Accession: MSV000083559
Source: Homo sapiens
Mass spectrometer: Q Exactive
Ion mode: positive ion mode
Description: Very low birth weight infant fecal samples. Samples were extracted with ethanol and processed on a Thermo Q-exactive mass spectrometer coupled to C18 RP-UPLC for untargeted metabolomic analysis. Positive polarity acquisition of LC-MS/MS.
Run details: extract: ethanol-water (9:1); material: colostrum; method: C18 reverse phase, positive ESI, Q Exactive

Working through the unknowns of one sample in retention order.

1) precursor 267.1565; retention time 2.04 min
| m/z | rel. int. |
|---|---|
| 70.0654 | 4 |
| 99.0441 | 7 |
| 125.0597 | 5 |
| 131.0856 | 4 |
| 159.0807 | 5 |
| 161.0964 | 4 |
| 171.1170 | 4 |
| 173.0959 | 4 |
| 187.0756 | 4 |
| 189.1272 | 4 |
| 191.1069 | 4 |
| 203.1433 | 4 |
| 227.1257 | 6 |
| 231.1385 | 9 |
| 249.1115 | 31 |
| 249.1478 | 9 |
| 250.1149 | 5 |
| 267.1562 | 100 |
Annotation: By mass alone: 70.0654 C4H8N+.

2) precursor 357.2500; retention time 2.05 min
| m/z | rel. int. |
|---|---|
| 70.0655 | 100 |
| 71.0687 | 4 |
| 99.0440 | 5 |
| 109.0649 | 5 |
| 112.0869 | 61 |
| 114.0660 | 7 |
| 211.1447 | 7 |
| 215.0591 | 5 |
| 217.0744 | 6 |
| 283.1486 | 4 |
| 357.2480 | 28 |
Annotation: By mass alone: 114.0660 C4H8N3O+, 112.0869 C5H10N3+, 109.0649 C7H9O+, 70.0655 C4H8N+. Formula candidates: C17H33N4O4+, score 0.27.

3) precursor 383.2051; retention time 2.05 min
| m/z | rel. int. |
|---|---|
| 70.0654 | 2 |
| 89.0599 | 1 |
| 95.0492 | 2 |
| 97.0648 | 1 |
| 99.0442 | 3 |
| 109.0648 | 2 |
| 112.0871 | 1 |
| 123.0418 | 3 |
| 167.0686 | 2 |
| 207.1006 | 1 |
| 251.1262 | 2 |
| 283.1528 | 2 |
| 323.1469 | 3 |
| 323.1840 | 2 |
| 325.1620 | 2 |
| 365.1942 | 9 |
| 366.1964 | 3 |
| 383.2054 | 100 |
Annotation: Mass differences fit H2O to 365.1942, C2H4O2 to 323.1840. By mass alone: 99.0442 C5H7O2+, 89.0599 C4H9O2+, 70.0654 C4H8N+.

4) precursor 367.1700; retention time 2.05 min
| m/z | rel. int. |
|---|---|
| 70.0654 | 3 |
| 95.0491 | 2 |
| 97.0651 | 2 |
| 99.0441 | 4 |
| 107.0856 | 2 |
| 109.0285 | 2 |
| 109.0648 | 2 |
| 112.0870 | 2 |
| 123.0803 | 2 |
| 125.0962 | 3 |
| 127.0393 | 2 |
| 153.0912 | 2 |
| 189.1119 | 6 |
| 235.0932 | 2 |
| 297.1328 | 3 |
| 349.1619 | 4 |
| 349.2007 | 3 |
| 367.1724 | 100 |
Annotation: Formula candidates: C14H27N2O9+, score 0.64. The first would be C14H26N2O9 as [M+H]+. Assuming C14H27N2O9+: assigned ions: 349.1619 C14H25N2O8+, 235.0932 C8H15N2O6+, 189.1119 C9H17O4+, 153.0912 C9H13O2+, 127.0393 C6H7O3+, 125.0962 C8H13O+, 123.0803 C8H11O+, 109.0648 C7H9O+, 109.0285 C6H5O2+, 107.0856 C8H11+, 99.0441 C5H7O2+, 97.0651 C6H9O+, 95.0491 C6H7O+, 70.0654 C4H8N+.

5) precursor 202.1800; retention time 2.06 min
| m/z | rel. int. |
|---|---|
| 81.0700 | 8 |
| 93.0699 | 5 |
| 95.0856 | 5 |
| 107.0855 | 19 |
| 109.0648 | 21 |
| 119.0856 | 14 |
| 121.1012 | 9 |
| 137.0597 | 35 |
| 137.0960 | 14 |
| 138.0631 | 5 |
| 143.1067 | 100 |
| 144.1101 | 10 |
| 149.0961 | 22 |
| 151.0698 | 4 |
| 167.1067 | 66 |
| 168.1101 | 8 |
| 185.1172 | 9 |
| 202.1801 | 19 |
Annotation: Tentatively Hexanoylcholine, CCCCCC(=O)OCC[N+](C)(C)C (C11H24NO2, [M]+).

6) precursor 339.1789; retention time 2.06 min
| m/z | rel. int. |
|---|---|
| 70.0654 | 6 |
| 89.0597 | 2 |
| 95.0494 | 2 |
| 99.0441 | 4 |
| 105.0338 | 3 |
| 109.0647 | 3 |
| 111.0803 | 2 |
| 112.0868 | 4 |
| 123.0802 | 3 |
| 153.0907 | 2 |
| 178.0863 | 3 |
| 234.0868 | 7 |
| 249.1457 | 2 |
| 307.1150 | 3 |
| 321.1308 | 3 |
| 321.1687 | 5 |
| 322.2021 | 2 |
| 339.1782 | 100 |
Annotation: Mass differences fit H2O to 321.1687. By mass alone: 112.0868 C5H10N3+, 95.0494 C6H7O+, 89.0597 C4H9O2+, 70.0654 C4H8N+. Formula candidates: C14H23N6O4+, score 0.26; C12H28N4O5P+, score 0.09.

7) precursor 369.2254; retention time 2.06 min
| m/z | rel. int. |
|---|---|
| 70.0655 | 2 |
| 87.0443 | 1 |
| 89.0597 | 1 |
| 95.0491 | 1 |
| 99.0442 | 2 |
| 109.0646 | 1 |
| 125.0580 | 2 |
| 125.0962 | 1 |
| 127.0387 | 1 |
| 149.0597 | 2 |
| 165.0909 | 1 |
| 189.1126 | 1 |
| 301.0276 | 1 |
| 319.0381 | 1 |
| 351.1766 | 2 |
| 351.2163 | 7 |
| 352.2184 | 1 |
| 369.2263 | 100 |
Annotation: Mass differences fit H2O to 351.2163. By mass alone: 99.0442 C5H7O2+, 89.0597 C4H9O2+, 87.0443 C4H7O2+, 70.0655 C4H8N+.

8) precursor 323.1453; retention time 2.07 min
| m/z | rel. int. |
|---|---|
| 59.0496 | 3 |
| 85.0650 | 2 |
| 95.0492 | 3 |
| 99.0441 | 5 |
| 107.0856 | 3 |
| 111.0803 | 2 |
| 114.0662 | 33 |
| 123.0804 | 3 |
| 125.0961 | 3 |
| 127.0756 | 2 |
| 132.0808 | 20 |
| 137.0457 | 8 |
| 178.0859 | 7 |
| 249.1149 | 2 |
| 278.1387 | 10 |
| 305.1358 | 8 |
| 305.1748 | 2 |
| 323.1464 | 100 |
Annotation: Ion formula probably C15H24NaO6+.

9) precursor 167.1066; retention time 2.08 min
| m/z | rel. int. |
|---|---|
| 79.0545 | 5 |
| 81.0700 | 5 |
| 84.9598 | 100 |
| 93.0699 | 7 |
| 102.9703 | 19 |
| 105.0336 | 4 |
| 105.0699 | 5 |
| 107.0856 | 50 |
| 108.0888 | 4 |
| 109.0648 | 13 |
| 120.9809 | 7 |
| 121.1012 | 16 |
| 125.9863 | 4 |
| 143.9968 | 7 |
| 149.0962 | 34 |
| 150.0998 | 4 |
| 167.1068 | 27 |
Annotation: Ion C10H15O2+, likely [M+H]+ of C10H14O2; structure open.

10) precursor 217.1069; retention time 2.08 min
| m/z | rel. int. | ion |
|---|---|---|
| 55.0547 | 8 | C4H7+ |
| 83.0493 | 15 | C5H7O+ |
| 89.0598 | 17 | C4H9O2+ |
| 101.0598 | 15 | C5H9O2+ |
| 111.0441 | 66 | C6H7O2+ |
| 112.0473 | 5 |  |
| 127.0755 | 5 | C7H11O2+ loss of C3H6O3 |
| 129.0546 | 20 | C6H9O3+ loss of C4H8O2 |
| 155.0703 | 99 | C8H11O3+ loss of C2H6O2 |
| 156.0736 | 9 |  |
| 173.0809 | 100 | C8H13O4+ loss of C2H4O |
| 174.0843 | 9 |  |
| 199.0963 | 12 | C10H15O4+ loss of H2O |
| 217.1071 | 79 | C10H17O5+ (precursor) |
Annotation: Tentatively Lactone G (AA-DEG), O=C1CCCCC(=O)OCCOCCO1 (C10H16O5, [M+H]+). Confidence 0.63.
Chance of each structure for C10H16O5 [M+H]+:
Lactone G (AA-DEG), O=C1CCCCC(=O)OCCOCCO1 (0.63)
something else (0.37)

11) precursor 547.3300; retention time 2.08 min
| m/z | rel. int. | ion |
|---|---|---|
| 87.0442 | 13 | C4H7O2+ |
| 89.0598 | 100 | C4H9O2+ |
| 99.0442 | 7 | C5H7O2+ |
| 103.0389 | 7 | C4H7O3+ |
| 131.0698 | 4 | C6H11O3+ |
| 133.0860 | 51 | C6H13O3+ |
| 177.1123 | 11 | C8H17O4+ |
Annotation: [M+H]+ of C24H50O13, probably dodecaethylene glycol, OCCOCCOCCOCCOCCOCCOCCOCCOCCOCCOCCOCCO. Confidence 0.83.
Chance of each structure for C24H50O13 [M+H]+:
dodecaethylene glycol, OCCOCCOCCOCCOCCOCCOCCOCCOCCOCCOCCOCCO (0.83)
something else (0.17)

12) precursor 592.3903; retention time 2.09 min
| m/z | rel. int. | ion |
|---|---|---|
| 87.0442 | 13 | C4H7O2+ |
| 89.0598 | 100 | C4H9O2+ |
| 90.0631 | 7 |  |
| 103.0391 | 6 | C4H7O3+ |
| 133.0859 | 63 | C6H13O3+ |
| 134.0891 | 5 |  |
| 167.0702 | 5 | C9H11O3+ |
| 177.1123 | 16 | C8H17O4+ |
| 197.0807 | 6 | C10H13O4+ |
Annotation: Ion C26H58NO13+, likely [M+NH4]+ of C26H54O13; structure open. Confidence 0.75.
Chance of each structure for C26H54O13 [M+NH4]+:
CCOCCOCCOCCOCCOCCOCCOCCOCCOCCOCCOCCOCCO (0.43)
OCCOCCOCCOCCOCCOCCCCOCCOCCOCCOCCOCCOCCO (0.05)
something else (0.52)

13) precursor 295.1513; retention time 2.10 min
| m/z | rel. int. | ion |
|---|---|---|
| 59.0496 | 25 | C3H7O+ |
| 71.0495 | 7 | C4H7O+ |
| 73.0287 | 18 | C3H5O2+ |
| 80.0546 | 13 |  |
| 89.0598 | 50 | C4H9O2+ |
| 95.0856 | 7 | C7H11+ |
| 97.0649 | 7 | C6H9O+ |
| 102.0676 | 8 |  |
| 117.0912 | 8 | C6H13O2+ |
| 123.0803 | 6 | C8H11O+ |
| 125.0598 | 11 | C7H9O2+ |
| 127.1117 | 7 | C8H15O+ |
| 133.0859 | 22 | C6H13O3+ |
| 151.0391 | 12 | C8H7O3+ |
| 209.1173 | 37 | C12H17O3+ loss of C2H7NaO2 |
| 237.1104 | 9 | C11H18NaO4+ loss of C3H6O |
| 251.1850 | 9 |  |
| 295.1506 | 100 | C14H24NaO5+ (precursor) |
Annotation: Ion formula probably C14H24NaO5+. Another ion of the same compound would help confirm this. Confidence 0.88.

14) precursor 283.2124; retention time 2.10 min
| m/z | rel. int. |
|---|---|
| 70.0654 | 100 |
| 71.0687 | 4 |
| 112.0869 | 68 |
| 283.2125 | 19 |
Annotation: By mass alone: 112.0869 C5H10N3+, 70.0654 C4H8N+. Formula candidates: C14H27N4O2+, score 0.42.

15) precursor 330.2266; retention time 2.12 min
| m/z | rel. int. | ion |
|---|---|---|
| 85.0285 | 42 | C4H5O2+ |
| 95.0855 | 41 | C7H11+ |
| 99.0441 | 58 | C5H7O2+ |
| 125.0597 | 35 | C7H9O2+ |
| 127.0755 | 91 | C7H11O2+ |
| 151.0391 | 70 | C8H7O3+ |
| 151.0754 | 47 | C9H11O2+ |
| 155.1067 | 60 | C9H15O2+ |
| 156.0114 | 96 |  |
| 175.1199 | 37 |  |
| 209.1172 | 100 |  |
| 231.1379 | 28 | C15H19O2+ loss of C2H13NO3 |
| 249.1485 | 34 | C15H21O3+ loss of C2H11NO2 |
| 267.1587 | 44 | C15H23O4+ loss of C2H9NO |
| 277.1434 | 33 |  |
| 285.0204 | 37 |  |
| 295.1537 | 34 |  |
| 330.2254 | 61 | C17H32NO5+ (precursor) |
Annotation: Ion formula probably C17H32NO5+. This scan alone may not settle the call. Confidence 0.67.

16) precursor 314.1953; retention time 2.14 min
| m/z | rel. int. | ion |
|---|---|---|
| 81.0337 | 4 | C5H5O+ |
| 105.0335 | 17 | C7H5O+ |
| 125.0597 | 6 | C7H9O2+ |
| 149.0598 | 100 | C9H9O2+ |
| 151.0390 | 42 | C8H7O3+ |
| 152.0424 | 5 |  |
| 209.1172 | 12 | C12H17O3+ |
| 245.0470 | 5 |  |
Annotation: Ion formula probably C16H28NO5+. Confidence 0.58.
Chance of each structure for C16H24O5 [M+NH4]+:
2-[2-(2-propan-2-yloxyethoxy)ethoxy]ethyl benzoate, CC(C)OCCOCCOCCOC(=O)c1ccccc1 (0.08)
2-[2-(2-propoxyethoxy)ethoxy]ethyl benzoate, CCCOCCOCCOCCOC(=O)c1ccccc1 (in silico) (0.03)
something else (0.89)

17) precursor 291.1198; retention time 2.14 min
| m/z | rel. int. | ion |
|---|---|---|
| 71.0495 | 4 | C4H7O+ |
| 99.0441 | 8 | C5H7O2+ |
| 109.1012 | 8 | C8H13+ |
| 123.0805 | 5 | C8H11O+ |
| 125.0962 | 5 | C8H13O+ |
| 127.1118 | 8 | C8H15O+ |
| 135.0806 | 4 | C9H11O+ |
| 151.1119 | 6 | C10H15O+ |
| 153.0911 | 11 | C9H13O2+ |
| 181.0495 | 4 | C9H9O4+ |
| 191.1432 | 4 |  |
| 195.1014 | 6 | C11H15O3+ loss of C3H5NaO2 |
| 209.1536 | 19 |  |
| 210.1575 | 4 |  |
| 227.1644 | 17 |  |
| 228.1677 | 4 |  |
| 239.1638 | 6 |  |
| 291.1199 | 100 | C14H20NaO5+ (precursor) |
Annotation: Ion C14H20NaO5+, likely [M+Na]+ of C14H20O5; structure open. Confidence 0.75.

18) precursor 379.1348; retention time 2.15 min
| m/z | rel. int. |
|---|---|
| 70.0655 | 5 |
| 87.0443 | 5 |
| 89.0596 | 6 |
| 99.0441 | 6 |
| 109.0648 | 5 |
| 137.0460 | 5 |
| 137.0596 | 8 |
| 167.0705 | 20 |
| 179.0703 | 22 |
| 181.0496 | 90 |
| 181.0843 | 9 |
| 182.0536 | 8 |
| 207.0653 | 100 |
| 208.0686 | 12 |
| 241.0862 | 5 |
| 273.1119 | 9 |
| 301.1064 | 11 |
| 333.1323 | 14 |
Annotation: By mass alone: 89.0596 C4H9O2+, 87.0443 C4H7O2+.

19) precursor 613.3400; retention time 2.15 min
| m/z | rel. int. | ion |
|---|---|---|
| 89.0596 | 6 | C4H9O2+ |
| 107.0493 | 7 | C7H7O+ |
| 137.0600 | 6 | C8H9O2+ |
| 151.0388 | 17 | C8H7O3+ |
| 160.0427 | 32 |  |
| 167.0703 | 100 | C9H11O3+ |
| 181.0494 | 65 | C9H9O4+ |
| 187.0762 | 5 | C12H11O2+ |
| 205.0867 | 5 | C12H13O3+ |
| 221.0824 | 7 |  |
| 233.0802 | 38 | C13H13O4+ |
| 235.0962 | 19 | C13H15O4+ |
| 249.1123 | 7 | C14H17O4+ |
| 251.0909 | 15 | C13H15O5+ |
| 263.0905 | 17 |  |
| 267.1556 | 8 |  |
| 417.1529 | 37 |  |
| 613.3404 | 64 | C26H54NaO14+ (precursor) |
Annotation: Tentatively HO-PEG13-OH, OCCOCCOCCOCCOCCOCCOCCOCCOCCOCCOCCOCCOCCO or a related isomer (C26H54O14, [M+Na]+). Another ion of the same compound would help confirm this. Confidence 0.58.

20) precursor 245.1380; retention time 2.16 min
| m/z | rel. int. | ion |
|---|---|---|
| 55.0547 | 17 | C4H7+ |
| 57.0340 | 15 | C3H5O+ |
| 67.0546 | 12 | C5H7+ |
| 81.0700 | 12 | C6H9+ |
| 83.0857 | 22 | C6H11+ |
| 95.0855 | 17 | C7H11+ |
| 97.1012 | 76 | C7H13+ |
| 107.0855 | 21 | C8H11+ |
| 123.0805 | 10 | C8H11O+ |
| 125.0597 | 18 | C7H9O2+ |
| 125.0961 | 93 | C8H13O+ |
| 165.1273 | 10 | C11H17O+ loss of CH4O4 |
| 171.1015 | 20 | C9H15O3+ loss of C3H6O2 |
| 189.1121 | 73 | C9H17O4+ loss of C3H4O |
| 193.1222 | 40 |  |
| 211.1329 | 100 |  |
| 227.1277 | 24 | C12H19O4+ loss of H2O |
| 245.1381 | 64 | C12H21O5+ (precursor) |
Annotation: The ion is C12H21O5+. Confidence 1.00.

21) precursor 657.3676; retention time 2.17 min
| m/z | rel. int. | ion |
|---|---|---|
| 79.9601 | 3 |  |
| 83.0807 | 3 |  |
| 89.0602 | 3 | C4H9O2+ |
| 109.1293 | 3 |  |
| 137.0595 | 6 | C8H9O2+ |
| 151.0390 | 7 | C8H7O3+ |
| 151.0768 | 3 |  |
| 160.1404 | 3 |  |
| 181.0495 | 18 | C9H9O4+ |
| 267.1569 | 5 |  |
| 357.4129 | 3 |  |
| 386.1197 | 3 |  |
| 604.7181 | 3 |  |
| 657.3676 | 100 | C28H58NaO15+ (precursor) |
Annotation: [M+Na]+ of C28H58O15, probably HO-PEG14-OH, OCCOCCOCCOCCOCCOCCOCCOCCOCCOCCOCCOCCOCCOCCO. This scan alone may not settle the call. Confidence 0.72.
Chance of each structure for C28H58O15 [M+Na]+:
HO-PEG14-OH, OCCOCCOCCOCCOCCOCCOCCOCCOCCOCCOCCOCCOCCOCCO (0.72)
something else (0.28)

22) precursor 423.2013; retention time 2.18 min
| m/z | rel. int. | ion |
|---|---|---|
| 107.0491 | 5 | C7H7O+ |
| 131.0491 | 6 | C9H7O+ |
| 161.0597 | 8 | C10H9O2+ |
| 163.0754 | 16 | C10H11O2+ |
| 167.0703 | 100 | C9H11O3+ |
| 168.0736 | 10 |  |
| 181.0858 | 6 | C10H13O3+ |
| 193.0858 | 21 | C11H13O3+ |
Annotation: Tentatively 5,5'-Dimethoxysecoisolariciresinol, COc1cc(CC(CO)C(CO)Cc2cc(OC)c(O)c(OC)c2)cc(OC)c1O (C22H30O8, [M+H]+). Likely class: Dibenzylbutane lignans. Confidence 0.56.
Chance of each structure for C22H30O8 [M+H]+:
5,5'-Dimethoxysecoisolariciresinol, COc1cc(CC(CO)C(CO)Cc2cc(OC)c(O)c(OC)c2)cc(OC)c1O (0.56)
COc1cc(CC(O)C(O)CC(O)CCc2cc(OC)c(O)c(OC)c2)ccc1O (0.04)
something else (0.40)

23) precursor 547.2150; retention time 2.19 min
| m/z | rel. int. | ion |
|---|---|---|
| 73.0287 | 66 | C3H5O2+ |
| 87.0442 | 4 | C4H7O2+ |
| 89.0598 | 71 | C4H9O2+ |
| 133.0859 | 38 | C6H13O3+ |
| 137.0595 | 4 | C8H9O2+ |
| 177.1120 | 11 | C8H17O4+ |
| 181.0492 | 13 | C9H9O4+ |
| 205.1075 | 4 | C9H17O5+ |
| 267.1568 | 14 | C13H24NaO4+ |
| 303.1200 | 3 | C15H20NaO5+ |
| 547.2150 | 100 | C26H36NaO11+ (precursor) |
Annotation: Ion C26H36NaO11+, likely [M+Na]+ of C26H36O11; structure open. This scan alone may not settle the call. Confidence 0.85.

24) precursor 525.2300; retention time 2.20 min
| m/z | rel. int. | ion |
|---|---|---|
| 85.0286 | 11 | C4H5O2+ |
| 89.0599 | 14 | C4H9O2+ |
| 133.0647 | 16 | C9H9O+ |
| 137.0598 | 86 | C8H9O2+ |
| 140.0683 | 11 |  |
| 151.0390 | 100 | C8H7O3+ |
| 151.0753 | 11 | C9H11O2+ |
| 163.0753 | 34 | C10H11O2+ |
| 169.0496 | 17 | C8H9O4+ |
| 181.0498 | 34 | C9H9O4+ |
| 189.0908 | 7 | C12H13O2+ |
| 219.1017 | 66 | C13H15O3+ |
| 220.1049 | 12 |  |
| 267.1566 | 59 | C13H24NaO4+ |
| 268.1591 | 13 |  |
| 295.0975 | 9 |  |
| 295.1318 | 10 |  |
| 313.0926 | 11 | C14H17O8+ |
Annotation: Ion C24H38NaO11+, likely [M+Na]+ of C24H38O11; structure open. This scan alone may not settle the call. Confidence 0.83.

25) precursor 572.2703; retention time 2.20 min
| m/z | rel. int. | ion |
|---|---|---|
| 161.0597 | 7 | C10H9O2+ |
| 163.0754 | 20 | C10H11O2+ |
| 167.0703 | 100 | C9H11O3+ |
| 168.0737 | 9 |  |
| 179.0703 | 4 | C10H11O3+ |
| 181.0858 | 10 | C10H13O3+ |
| 193.0859 | 25 | C11H13O3+ |
| 233.1172 | 5 | C14H17O3+ |
| 237.1120 | 4 | C13H17O4+ |
| 355.1541 | 10 |  |
| 387.1802 | 8 |  |
| 405.1907 | 17 | C22H29O7+ |
| 406.1943 | 4 |  |
Annotation: Tentatively Ssioriside, COc1cc(CC(CO)C(COC2OCC(O)C(O)C2O)Cc2cc(OC)c(O)c(OC)c2)cc(OC)c1O or a related isomer (C27H38O12, [M+NH4]+). Likely class: Lignan glycosides. Confidence 0.69.
Chance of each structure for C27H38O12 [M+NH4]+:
Ssioriside, COc1cc(CC(CO)C(COC2OCC(O)C(O)C2O)Cc2cc(OC)c(O)c(OC)c2)cc(OC)c1O (0.69)
something else (0.31)
